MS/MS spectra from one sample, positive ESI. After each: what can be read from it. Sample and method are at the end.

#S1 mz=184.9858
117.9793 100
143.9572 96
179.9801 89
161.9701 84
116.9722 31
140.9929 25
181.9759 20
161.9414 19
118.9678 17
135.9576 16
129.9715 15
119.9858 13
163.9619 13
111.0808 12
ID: Likely inorganic or metal-containing ion. Elutes at 777 s.

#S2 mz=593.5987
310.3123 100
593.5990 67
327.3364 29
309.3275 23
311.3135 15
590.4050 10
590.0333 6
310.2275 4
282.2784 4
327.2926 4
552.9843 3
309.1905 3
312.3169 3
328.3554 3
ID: Likely formula C38H76N2O2 ([M+H]+, ion C38H77N2O2+). A better scan would help confirm this. Elutes at 760 s.
Structure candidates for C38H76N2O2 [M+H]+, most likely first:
CCCCCCCCCCCCCCCCCC(=O)NCCNC(=O)CCCCCCCCCCCCCCCCC, p=0.31
CC(C)CCCCCCCCCCCCCCC(=O)NCCNC(=O)CCCCCCCCCCCCCCC(C)C, p=0.03
none of these, p=0.66

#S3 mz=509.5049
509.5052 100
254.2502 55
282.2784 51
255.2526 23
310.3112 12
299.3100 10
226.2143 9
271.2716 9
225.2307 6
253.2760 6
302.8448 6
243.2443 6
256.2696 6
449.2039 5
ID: Assigned ions: 310.3112 C20H40NO+, 282.2784 C18H36NO+, 254.2502 C16H32NO+, 243.2443 C14H31N2O+. Tentative composition C32H65N2O2+. Elutes at 797 s.

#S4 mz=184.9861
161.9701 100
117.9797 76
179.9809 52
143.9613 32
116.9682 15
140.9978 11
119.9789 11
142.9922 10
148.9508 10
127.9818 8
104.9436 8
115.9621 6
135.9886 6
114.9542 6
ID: Likely inorganic or metal-containing ion. Elutes at 747 s.

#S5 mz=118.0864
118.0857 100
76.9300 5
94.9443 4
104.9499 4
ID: Tentative composition C5H12NO2+. A better scan would help confirm this. Elutes at 773 s.

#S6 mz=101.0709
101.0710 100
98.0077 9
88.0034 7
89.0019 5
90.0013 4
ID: Tentative composition C4H9N2O+. A better scan would help confirm this. Elutes at 816 s.

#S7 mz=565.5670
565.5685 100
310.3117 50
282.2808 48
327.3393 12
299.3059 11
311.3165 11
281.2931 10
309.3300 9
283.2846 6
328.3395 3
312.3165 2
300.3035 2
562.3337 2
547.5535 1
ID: [M+H]+ of C36H72N2O2; a weak lead is N-[2-(hexadecanoylamino)ethyl]octadecanamide, CCCCCCCCCCCCCCCCCC(=O)NCCNC(=O)CCCCCCCCCCCCCCC or something close to it. Class: Fatty Acyls. Elutes at 777 s.
Structure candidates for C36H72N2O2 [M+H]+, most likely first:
N-[2-(hexadecanoylamino)ethyl]octadecanamide, CCCCCCCCCCCCCCCCCC(=O)NCCNC(=O)CCCCCCCCCCCCCCC, p=0.47
none of these, p=0.53

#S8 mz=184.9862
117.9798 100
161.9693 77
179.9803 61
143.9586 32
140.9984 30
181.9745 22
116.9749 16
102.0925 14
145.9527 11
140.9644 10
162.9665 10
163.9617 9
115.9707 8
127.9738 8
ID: Likely inorganic or metal-containing ion. Elutes at 809 s.

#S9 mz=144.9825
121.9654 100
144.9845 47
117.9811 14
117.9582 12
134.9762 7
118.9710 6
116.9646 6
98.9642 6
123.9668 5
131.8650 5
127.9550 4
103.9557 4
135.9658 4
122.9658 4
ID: Likely inorganic or metal-containing ion. Elutes at 758 s.

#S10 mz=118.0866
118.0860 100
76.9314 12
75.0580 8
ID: Tentative composition C5H12NO2+. A better scan would help confirm this. Elutes at 808 s.

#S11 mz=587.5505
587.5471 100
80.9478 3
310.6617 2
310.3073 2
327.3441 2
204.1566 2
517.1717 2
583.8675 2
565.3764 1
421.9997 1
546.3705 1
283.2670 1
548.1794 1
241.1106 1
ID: Ion formula C36H72N2NaO2+; adduct and structure open. Another ion of the same compound would help confirm this. Elutes at 771 s.

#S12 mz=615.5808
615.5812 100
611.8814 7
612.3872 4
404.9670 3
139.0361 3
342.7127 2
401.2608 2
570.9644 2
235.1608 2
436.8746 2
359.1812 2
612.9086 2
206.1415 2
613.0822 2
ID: Tentative composition C38H76N2NaO2+. Another ion of the same compound would help confirm this. Elutes at 757 s.

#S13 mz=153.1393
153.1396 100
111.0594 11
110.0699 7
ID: Tentative composition C9H17N2+. A better scan would help confirm this. Elutes at 794 s.

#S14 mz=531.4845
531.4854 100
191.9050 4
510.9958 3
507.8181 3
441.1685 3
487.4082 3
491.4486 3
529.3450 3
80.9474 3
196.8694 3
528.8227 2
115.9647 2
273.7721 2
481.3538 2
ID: Tentative composition C32H64N2NaO2+. Another ion of the same compound would help confirm this. Elutes at 796 s.

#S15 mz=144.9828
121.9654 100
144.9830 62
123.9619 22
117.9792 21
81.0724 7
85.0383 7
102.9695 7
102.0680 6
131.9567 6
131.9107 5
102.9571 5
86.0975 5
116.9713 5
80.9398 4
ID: Likely inorganic or metal-containing ion. Elutes at 793 s.

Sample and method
Sample origin: Mus musculus
Instrument: maXis
Material: small intestine
Title: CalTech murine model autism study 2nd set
